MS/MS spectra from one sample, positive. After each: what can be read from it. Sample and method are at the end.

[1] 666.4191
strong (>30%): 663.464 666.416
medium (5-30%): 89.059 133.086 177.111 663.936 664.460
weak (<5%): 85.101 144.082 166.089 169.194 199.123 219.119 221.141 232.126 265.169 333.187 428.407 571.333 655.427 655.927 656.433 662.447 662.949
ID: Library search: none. No formula scored well. Low-mass fragments fit 133.086 C6H13O3+, 89.059 C4H9O2+, 85.101 C6H13+. Observed at 6.3 min.

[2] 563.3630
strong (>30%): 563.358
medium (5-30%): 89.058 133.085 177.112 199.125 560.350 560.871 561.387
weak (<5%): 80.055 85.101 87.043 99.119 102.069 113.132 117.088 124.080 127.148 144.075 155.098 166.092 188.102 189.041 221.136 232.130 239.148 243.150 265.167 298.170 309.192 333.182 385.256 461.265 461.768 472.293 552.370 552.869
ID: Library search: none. No formula scored well. Low-mass fragments fit 127.148 C9H19+, 113.132 C8H17+, 85.101 C6H13+. Observed at 6.3 min.

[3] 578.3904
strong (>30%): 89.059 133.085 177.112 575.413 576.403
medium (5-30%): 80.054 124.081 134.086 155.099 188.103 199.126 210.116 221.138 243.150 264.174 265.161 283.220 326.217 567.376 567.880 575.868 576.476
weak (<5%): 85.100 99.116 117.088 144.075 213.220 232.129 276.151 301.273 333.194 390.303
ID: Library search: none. No formula scored well. Low-mass fragments fit 133.085 C6H13O3+, 89.059 C4H9O2+. Observed at 6.3 min.

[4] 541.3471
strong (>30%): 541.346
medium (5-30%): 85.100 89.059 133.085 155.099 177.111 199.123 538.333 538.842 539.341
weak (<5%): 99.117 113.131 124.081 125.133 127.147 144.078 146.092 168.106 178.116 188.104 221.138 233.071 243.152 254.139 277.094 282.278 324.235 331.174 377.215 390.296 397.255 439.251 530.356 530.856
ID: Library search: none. No formula scored well. Low-mass fragments fit 133.085 C6H13O3+, 127.147 C9H19+, 113.131 C8H17+, 99.117 C7H15+, 89.059 C4H9O2+, 85.100 C6H13+. Observed at 6.3 min.

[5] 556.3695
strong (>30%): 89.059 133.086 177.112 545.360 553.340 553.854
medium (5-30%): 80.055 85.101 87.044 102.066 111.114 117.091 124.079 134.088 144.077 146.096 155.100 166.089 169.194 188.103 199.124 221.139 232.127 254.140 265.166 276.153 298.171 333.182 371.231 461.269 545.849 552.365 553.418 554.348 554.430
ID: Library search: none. No formula scored well. Low-mass fragments fit 169.194 C12H25+, 146.096 C10H12N+, 117.091 C6H13O2+, 89.059 C4H9O2+, 87.044 C4H7O2+, 85.101 C6H13+. Observed at 6.3 min.

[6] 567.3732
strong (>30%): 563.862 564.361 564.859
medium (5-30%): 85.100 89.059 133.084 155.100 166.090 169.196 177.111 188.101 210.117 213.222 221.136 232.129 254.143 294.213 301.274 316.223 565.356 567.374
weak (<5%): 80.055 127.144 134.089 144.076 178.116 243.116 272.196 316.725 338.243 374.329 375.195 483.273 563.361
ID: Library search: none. No formula scored well. Low-mass fragments fit 89.059 C4H9O2+, 85.100 C6H13+. Observed at 6.3 min.

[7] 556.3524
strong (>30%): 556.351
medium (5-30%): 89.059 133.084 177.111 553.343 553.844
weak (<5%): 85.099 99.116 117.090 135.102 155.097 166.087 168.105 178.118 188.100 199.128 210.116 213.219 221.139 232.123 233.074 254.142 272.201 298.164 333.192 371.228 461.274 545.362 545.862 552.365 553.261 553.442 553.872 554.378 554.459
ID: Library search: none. No formula scored well. Low-mass fragments fit 99.116 C7H15+, 89.059 C4H9O2+. Observed at 6.3 min.

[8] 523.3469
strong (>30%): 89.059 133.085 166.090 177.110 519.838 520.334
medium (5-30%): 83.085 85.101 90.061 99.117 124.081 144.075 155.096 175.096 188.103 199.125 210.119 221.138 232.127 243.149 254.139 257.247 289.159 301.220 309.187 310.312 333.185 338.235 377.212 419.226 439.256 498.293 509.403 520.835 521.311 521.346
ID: Tentative composition C26H51O10+. Much of the strong signal is not assigned to this ion. Observed at 6.3 min.

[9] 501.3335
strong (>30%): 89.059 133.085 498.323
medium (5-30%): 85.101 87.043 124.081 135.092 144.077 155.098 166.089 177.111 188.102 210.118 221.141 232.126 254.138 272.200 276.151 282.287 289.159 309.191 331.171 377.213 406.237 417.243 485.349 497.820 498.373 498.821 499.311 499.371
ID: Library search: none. No formula scored well. Low-mass fragments fit 89.059 C4H9O2+, 87.043 C4H7O2+, 85.101 C6H13+. Observed at 6.3 min.

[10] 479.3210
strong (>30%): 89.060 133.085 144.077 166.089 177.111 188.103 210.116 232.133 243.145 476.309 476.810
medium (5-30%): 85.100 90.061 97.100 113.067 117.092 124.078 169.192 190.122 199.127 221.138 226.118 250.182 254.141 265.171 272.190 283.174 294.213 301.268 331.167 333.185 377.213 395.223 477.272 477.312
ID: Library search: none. No formula scored well. Low-mass fragments fit 89.060 C4H9O2+, 85.100 C6H13+. Observed at 6.3 min.

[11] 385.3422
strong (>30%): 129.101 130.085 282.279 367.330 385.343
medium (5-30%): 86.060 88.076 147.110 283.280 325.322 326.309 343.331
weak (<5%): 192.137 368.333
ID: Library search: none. No formula scored well. Losses from the precursor: H2O to 367.330, C2H2O to 343.331. Low-mass fragments fit 86.060 C4H8NO+. Observed at 6.3 min.

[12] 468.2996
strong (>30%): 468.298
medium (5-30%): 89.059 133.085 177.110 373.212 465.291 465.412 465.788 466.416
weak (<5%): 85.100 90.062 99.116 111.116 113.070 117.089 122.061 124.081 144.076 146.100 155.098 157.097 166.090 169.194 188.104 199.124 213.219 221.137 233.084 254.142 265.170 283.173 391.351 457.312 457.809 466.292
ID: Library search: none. No formula scored well. Low-mass fragments fit 169.194 C12H25+, 157.097 C7H13N2O2+, 113.070 C5H9N2O+, 111.116 C8H15+, 99.116 C7H15+, 89.059 C4H9O2+, 85.100 C6H13+. Observed at 6.3 min.

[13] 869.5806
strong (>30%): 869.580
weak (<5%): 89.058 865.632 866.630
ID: Tentative composition C42H86NaO16+. This ion alone may not settle the call. Observed at 6.3 min.

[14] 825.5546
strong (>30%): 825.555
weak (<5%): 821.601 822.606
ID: Tentative composition C40H82NaO15+. This ion alone may not settle the call. Observed at 6.4 min.

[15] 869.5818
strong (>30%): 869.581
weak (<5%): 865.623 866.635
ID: Tentative composition C42H86NaO16+. This ion alone may not settle the call. Observed at 6.4 min.

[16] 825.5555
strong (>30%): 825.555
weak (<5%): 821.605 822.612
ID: Tentative composition C40H82NaO15+. This ion alone may not settle the call. Observed at 6.4 min.
